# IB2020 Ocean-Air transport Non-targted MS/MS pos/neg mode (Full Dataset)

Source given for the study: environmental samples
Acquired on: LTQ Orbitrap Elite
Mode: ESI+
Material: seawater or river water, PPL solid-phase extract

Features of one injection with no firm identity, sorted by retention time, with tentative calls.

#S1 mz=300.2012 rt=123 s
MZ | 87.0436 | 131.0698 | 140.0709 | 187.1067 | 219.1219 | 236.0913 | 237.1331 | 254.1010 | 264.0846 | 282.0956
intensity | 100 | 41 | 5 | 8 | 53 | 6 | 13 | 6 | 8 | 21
label | C4H7O2+ | C6H11O3+ | - | - | C10H19O5+ loss of C2H11NO2 | - | C10H21O6+ loss of C2H9NO | - | - | -
Assignment: [M+NH4]+ of C12H26O7; best candidate, uncertain: Hexaethylene glycol, OCCOCCOCCOCCOCCOCCO. This scan alone may not settle the call.
Ranked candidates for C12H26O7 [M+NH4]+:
- Hexaethylene glycol, OCCOCCOCCOCCOCCOCCO, p=57%
- something else, p=43%

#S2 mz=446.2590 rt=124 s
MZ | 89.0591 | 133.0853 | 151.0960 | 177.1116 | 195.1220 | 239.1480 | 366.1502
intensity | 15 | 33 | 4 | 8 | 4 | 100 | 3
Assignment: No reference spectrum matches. Formula candidates: C18H40NO11+, score 0.64. The first would be C18H36O11 as [M+NH4]+. Under C18H40NO11+: peaks explained: 239.1480 C10H23O6+, 177.1116 C8H17O4+, 151.0960 C6H15O4+, 89.0591 C4H9O2+.

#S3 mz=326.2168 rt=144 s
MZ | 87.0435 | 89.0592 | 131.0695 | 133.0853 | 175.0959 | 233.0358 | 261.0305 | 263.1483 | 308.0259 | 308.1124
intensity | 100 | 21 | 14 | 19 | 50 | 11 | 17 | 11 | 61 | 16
label | C4H7O2+ | C4H9O2+ | C6H11O3+ | - | C8H15O4+ | - | - | C12H23O6+ loss of C2H9NO | - | -
Assignment: Likely formula C14H28O7 ([M+NH4]+, ion C14H32NO7+).
Ranked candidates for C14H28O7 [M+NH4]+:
- CCOCCOCCOCCOCCOCCOC(C)=O, p=11%
- C=COCCOCCOCCOCCOCCOCCO, p=5%
- something else, p=84%

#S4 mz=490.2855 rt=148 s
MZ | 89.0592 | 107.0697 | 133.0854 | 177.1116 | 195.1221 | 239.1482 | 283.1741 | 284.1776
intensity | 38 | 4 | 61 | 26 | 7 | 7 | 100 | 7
label | C4H9O2+ | - | - | C8H17O4+ | C8H19O5+ | C10H23O6+ | C12H27O7+ | -
Assignment: Ion formula probably C20H44NO12+. This spectrum alone may not be enough to confirm it.

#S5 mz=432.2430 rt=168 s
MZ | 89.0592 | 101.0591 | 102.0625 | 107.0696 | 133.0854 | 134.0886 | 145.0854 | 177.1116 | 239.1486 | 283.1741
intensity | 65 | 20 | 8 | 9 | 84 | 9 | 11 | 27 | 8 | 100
label | C4H9O2+ | C5H9O2+ | - | C4H11O3+ | - | - | C7H13O3+ | C8H17O4+ | C10H23O6+ | C12H27O7+
Assignment: Ion formula probably C17H38NO11+.
Ranked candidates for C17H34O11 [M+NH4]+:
- OCCOCCOCCOCCOCCOCCOC1OCC(O)C(O)C1O (in silico), p=9%
- O=C(O)OCCOCCOCCOCCOCCOCCOCCOCCO, p=8%
- OCCOCCOCCOCCOCCOCCOC1OC(CO)C(O)C1O (in silico), p=4%
- something else, p=79%

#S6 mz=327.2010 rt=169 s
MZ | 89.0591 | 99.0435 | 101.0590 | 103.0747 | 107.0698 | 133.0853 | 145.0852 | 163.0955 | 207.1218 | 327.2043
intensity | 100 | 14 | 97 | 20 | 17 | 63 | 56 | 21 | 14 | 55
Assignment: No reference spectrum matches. Formula candidates: C14H31O8+, score 0.89. The first would be C14H30O8 as [M+H]+. Under C14H31O8+: fragment formulas: 207.1218 C9H19O5+, 163.0955 C7H15O4+, 145.0852 C7H13O3+, 107.0698 C4H11O3+, 103.0747 C5H11O2+, 101.0590 C5H9O2+, 99.0435 C5H7O2+, 89.0591 C4H9O2+.

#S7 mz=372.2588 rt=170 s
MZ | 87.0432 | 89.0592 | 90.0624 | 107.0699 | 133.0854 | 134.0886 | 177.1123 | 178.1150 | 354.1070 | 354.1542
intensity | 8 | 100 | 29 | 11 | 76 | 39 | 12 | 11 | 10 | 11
label | C4H7O2+ | C4H9O2+ | - | C4H11O3+ | - | - | - | - | - | -
Assignment: Likely formula C16H34O8 ([M+NH4]+, ion C16H38NO8+). This scan alone may not settle the call.

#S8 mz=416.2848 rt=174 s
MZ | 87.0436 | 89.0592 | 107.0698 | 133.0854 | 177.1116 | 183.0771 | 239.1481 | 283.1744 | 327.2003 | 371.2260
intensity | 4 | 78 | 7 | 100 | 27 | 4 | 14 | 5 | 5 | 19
label | - | C4H9O2+ | C4H11O3+ | - | C8H17O4+ | - | C10H23O6+ | C12H27O7+ | C14H31O8+ loss of C4H11NO | C16H35O9+ loss of C2H7N
Assignment: Likely formula C18H38O9 ([M+NH4]+, ion C18H42NO9+). Likely class: Organooxygen compounds.
Ranked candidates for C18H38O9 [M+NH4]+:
- 3,6,9,12,15,18,21,24-octaoxahexacosan-1-ol, CCOCCOCCOCCOCCOCCOCCOCCOCCO, p=41%
- something else, p=59%

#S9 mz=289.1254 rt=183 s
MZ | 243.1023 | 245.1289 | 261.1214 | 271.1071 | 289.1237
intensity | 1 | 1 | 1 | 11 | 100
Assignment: The ion is C11H22NaO7+. This ion alone may not settle the call.

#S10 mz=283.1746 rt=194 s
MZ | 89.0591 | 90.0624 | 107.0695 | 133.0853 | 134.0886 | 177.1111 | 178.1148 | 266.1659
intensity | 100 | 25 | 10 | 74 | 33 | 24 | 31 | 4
label | C4H9O2+ | - | C4H11O3+ | - | - | C8H17O4+ | - | -
Assignment: [M+H]+ of C12H26O7; a weak lead is Hexaethylene glycol, OCCOCCOCCOCCOCCOCCO or something close to it. Likely class: Organooxygen compounds.
Ranked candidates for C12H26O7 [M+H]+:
- Hexaethylene glycol, OCCOCCOCCOCCOCCOCCO, p=39%
- something else, p=61%

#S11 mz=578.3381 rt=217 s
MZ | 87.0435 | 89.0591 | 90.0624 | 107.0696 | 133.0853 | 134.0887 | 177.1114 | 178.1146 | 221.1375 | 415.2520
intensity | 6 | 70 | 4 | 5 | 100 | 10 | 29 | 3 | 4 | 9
label | C4H7O2+ | C4H9O2+ | - | C4H11O3+ | - | - | C8H17O4+ | - | - | C18H39O10+
Assignment: Ion formula probably C24H52NO14+. Likely class: Organooxygen compounds.

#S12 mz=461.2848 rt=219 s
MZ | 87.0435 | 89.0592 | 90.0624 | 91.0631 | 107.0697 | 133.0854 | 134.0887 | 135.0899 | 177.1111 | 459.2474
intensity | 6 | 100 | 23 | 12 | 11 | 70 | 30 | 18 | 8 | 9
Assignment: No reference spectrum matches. No formula scored well. Low-mass fragments fit 107.0697 C4H11O3+, 89.0592 C4H9O2+, 87.0435 C4H7O2+. Commonly read as 89.0592 (polyethylene glycol unit), though other structures fit.

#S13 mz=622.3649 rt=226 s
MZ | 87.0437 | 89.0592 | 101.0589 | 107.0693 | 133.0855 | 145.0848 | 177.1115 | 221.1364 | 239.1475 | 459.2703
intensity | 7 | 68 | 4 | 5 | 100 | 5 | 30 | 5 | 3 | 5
label | C4H7O2+ | C4H9O2+ | - | C4H11O3+ | - | C7H13O3+ | C8H17O4+ | C10H21O5+ | - | -
Assignment: Likely formula C26H52O15 ([M+NH4]+, ion C26H56NO15+). Likely class: Organooxygen compounds.
Ranked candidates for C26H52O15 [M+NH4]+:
- CC1OC(OCCOCCOCCOCCOCCOCCOCCOCCOCCOCCO)C(O)C(O)C1O (in silico), p=10%
- OCCOCCOCCOCCOCCOCCOCCOCCOCCOCCOC1CC(O)C(O)C(CO)O1 (in silico), p=3%
- something else, p=87%

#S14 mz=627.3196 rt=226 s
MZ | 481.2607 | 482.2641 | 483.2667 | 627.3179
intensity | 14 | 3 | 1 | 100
label | C20H42NaO11+ | - | - | C26H52NaO15+ precursor
Assignment: Ion formula probably C26H52NaO15+. This ion alone may not settle the call.

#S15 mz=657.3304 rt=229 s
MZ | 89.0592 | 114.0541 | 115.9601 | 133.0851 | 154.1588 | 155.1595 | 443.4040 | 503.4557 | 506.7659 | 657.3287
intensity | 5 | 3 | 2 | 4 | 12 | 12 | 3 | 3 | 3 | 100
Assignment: The ion is C27H54NaO16+. This ion alone may not settle the call.

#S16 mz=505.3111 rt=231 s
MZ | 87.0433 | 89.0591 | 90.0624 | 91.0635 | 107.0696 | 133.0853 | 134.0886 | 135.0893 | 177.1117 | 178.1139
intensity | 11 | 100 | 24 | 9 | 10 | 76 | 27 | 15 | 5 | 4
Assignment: [M+H]+ of C22H46O12, probably undecaethylene glycol, OCCOCCOCCOCCOCCOCCOCCOCCOCCOCCOCCO. What was isolated is the M+2 isotope of that ion.

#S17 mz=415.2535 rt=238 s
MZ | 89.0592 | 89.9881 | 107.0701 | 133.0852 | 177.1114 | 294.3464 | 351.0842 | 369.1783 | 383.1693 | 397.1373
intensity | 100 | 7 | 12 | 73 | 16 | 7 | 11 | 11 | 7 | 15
label | C4H9O2+ | - | C4H11O3+ | - | C8H17O4+ | - | - | - | - | -
Assignment: Ion formula probably C18H39O10+. This ion alone may not settle the call.

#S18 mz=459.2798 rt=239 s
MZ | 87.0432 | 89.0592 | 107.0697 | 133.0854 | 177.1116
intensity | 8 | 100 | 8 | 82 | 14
label | C4H7O2+ | C4H9O2+ (piece *CCOCCO) | C4H11O3+ (piece *OCCOCCO) | - | C8H17O4+ (piece *CCOCCOCCOCCO)
Assignment: [M+H]+ of C20H42O11, probably decaethylene glycol, OCCOCCOCCOCCOCCOCCOCCOCCOCCOCCO. Likely class: Organooxygen compounds.
Ranked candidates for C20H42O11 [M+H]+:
- decaethylene glycol, OCCOCCOCCOCCOCCOCCOCCOCCOCCOCCO, p=71%
- something else, p=29%

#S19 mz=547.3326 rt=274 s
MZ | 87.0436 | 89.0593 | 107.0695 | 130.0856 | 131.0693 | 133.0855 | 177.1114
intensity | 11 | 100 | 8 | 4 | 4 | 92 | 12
label | C4H7O2+ | C4H9O2+ (piece *CCOCCO) | C4H11O3+ (piece *OCCOCCO) | - | - | - | C8H17O4+ (piece *CCOCCOCCOCCO)
Assignment: [M+H]+ of C24H50O13, probably dodecaethylene glycol, OCCOCCOCCOCCOCCOCCOCCOCCOCCOCCOCCOCCO. Likely class: Organooxygen compounds.
Ranked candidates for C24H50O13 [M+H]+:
- dodecaethylene glycol, OCCOCCOCCOCCOCCOCCOCCOCCOCCOCCOCCOCCO, p=84%
- something else, p=16%

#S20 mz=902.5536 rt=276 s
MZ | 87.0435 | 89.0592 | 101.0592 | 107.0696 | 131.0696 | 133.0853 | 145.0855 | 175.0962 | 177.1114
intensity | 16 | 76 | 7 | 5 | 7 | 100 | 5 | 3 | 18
label | C4H7O2+ | C4H9O2+ | C5H9O2+ | C4H11O3+ | C6H11O3+ | - | C7H13O3+ | - | C8H17O4+
Assignment: Ion formula probably C39H84NO21+.

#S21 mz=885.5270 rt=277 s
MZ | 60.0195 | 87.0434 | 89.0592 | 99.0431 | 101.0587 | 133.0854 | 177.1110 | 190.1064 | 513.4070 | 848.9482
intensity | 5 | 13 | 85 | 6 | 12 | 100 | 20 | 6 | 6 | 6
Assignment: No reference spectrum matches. No formula scored well. Low-mass fragments fit 89.0592 C4H9O2+, 87.0434 C4H7O2+. Commonly read as 89.0592 (polyethylene glycol unit), though other structures fit.

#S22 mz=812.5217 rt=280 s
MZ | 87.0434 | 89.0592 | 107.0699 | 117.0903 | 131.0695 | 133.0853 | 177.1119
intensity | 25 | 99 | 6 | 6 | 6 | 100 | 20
label | C4H7O2+ | C4H9O2+ | C4H11O3+ | C6H13O2+ | C6H11O3+ | - | C8H17O4+
Assignment: Likely formula C36H74O18 ([M+NH4]+, ion C36H78NO18+). Likely class: Organooxygen compounds.
Ranked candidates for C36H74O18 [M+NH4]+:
- CCC(COCCOCCOCCOCCOCCO)(COCCOCCOCCOCCOCCO)COCCOCCOCCOCCOCCO, p=30%
- CCC(COCCOCCOCCOCCO)(COCCOCCOCCOCCO)COCCOCCOCCOCCOCCOCCOCCO (in silico), p=5%
- CCC(CO)(COCCOCCOCCOCCOCCOCCOCCO)COCCOCCOCCOCCOCCOCCOCCOCCO (in silico), p=4%
- something else, p=61%

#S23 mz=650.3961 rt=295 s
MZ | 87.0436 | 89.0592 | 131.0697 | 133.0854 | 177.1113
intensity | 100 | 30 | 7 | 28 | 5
label | C4H7O2+ | C4H9O2+ | C6H11O3+ | - | C8H17O4+
Assignment: [M+NH4]+ of C28H56O15, probably CC(=O)OCCOCCOCCOCCOCCOCCOCCOCCOCCOCCOCCOCCOCCO. Likely class: Carboxylic acids and derivatives.
Ranked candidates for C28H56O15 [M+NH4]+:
- CC(=O)OCCOCCOCCOCCOCCOCCOCCOCCOCCOCCOCCOCCOCCO, p=75%
- something else, p=25%

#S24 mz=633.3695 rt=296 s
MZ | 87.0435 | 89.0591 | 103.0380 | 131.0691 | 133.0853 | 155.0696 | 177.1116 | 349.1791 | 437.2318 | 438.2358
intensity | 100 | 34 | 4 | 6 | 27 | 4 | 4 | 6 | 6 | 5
label | C4H7O2+ | C4H9O2+ | C4H7O3+ | C6H11O3+ | - | - | C8H17O4+ | - | - | -
Assignment: Ion formula probably C28H57O15+.
Ranked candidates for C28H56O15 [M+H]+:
- CC(=O)OCCOCCOCCOCCOCCOCCOCCOCCOCCOCCOCCOCCOCCO, p=35%
- COC(=O)CCOCCOCCOCCOCCOCCOCCOCCOCCOCCOCCOCCOCCO, p=19%
- something else, p=46%

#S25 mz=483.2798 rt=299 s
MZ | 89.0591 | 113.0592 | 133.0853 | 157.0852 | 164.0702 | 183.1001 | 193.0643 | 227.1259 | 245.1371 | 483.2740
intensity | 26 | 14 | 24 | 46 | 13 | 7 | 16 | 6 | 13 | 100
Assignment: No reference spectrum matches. No formula scored well. Low-mass fragments fit 157.0852 C8H13O3+, 113.0592 C6H9O2+, 89.0591 C4H9O2+. Commonly read as 89.0591 (polyethylene glycol unit), though other structures fit.

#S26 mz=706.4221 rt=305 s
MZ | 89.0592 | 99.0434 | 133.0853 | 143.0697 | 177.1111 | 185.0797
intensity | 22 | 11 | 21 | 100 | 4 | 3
label | C4H9O2+ | C5H7O2+ | - | C7H11O3+ | C8H17O4+ | -
Assignment: Likely formula C31H60O16 ([M+NH4]+, ion C31H64NO16+).
Ranked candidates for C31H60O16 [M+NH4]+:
- C=CC(=O)OCCOCCOCCOCCOCCOCCOCCOCCOCCOCCOCCOCCOCCOCCO, p=15%
- CC(=O)CCC(=O)OCCOCCOCCOCCOCCOCCOCCOCCOCCOCCOCCOCCOCCO (in silico), p=8%
- something else, p=77%

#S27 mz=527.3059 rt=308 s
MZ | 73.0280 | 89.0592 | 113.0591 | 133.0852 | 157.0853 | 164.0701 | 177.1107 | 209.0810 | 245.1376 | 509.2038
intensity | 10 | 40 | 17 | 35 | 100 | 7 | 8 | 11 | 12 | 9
label | C3H5O2+ | C4H9O2+ | C6H9O2+ | - | C8H13O3+ | - | C8H17O4+ | - | C12H21O5+ | -
Assignment: Ion formula probably C24H47O12+.
Ranked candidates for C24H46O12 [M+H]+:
- C#COCCOCCOCCOCCOCCOCCOCCOCCOCCOCCOCCO, p=25%
- O=C(CCCCCCC(=O)OCCOCCOCCOCCO)OCCOCCOCCOCCO, p=10%
- C=C(C)C(=O)OCCOCCOCCOCCOCCOCCOCCOCCOCCOCCO, p=7%
- something else, p=58%

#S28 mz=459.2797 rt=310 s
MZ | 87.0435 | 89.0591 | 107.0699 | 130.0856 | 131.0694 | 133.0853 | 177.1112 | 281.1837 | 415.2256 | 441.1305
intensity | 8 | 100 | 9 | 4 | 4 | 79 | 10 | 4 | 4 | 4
label | C4H7O2+ | C4H9O2+ (piece *CCOCCO) | C4H11O3+ (piece *OCCOCCO) | - | - | - | C8H17O4+ (piece *CCOCCOCCOCCO) | - | - | -
Assignment: [M+H]+ of C20H42O11, probably decaethylene glycol, OCCOCCOCCOCCOCCOCCOCCOCCOCCOCCO. Likely class: Organooxygen compounds.
Ranked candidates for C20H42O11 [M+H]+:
- decaethylene glycol, OCCOCCOCCOCCOCCOCCOCCOCCOCCOCCO, p=72%
- something else, p=28%

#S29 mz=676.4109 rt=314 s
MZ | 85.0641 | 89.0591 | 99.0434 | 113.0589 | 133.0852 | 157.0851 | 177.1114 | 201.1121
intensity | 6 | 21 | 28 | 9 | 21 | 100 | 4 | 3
label | C5H9O+ | C4H9O2+ | C5H7O2+ | C6H9O2+ | - | C8H13O3+ | C8H17O4+ | -
Assignment: Ion formula probably C30H62NO15+. This ion alone may not settle the call.

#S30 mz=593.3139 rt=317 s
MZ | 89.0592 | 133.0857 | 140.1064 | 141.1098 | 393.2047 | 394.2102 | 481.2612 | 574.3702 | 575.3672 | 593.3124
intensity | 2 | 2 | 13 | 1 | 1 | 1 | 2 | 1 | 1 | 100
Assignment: Ion formula probably C26H50NaO13+. This ion alone may not settle the call.
